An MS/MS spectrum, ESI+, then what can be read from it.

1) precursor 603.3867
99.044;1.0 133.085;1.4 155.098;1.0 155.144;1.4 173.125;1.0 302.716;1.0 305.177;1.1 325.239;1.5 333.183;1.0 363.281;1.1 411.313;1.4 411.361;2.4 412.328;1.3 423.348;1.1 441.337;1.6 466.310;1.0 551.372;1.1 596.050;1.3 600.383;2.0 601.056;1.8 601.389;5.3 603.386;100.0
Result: Best ion formula, uncertain: C30H60KO9+. Another ion of the same compound would help confirm this. Retention time: 7.2 min.
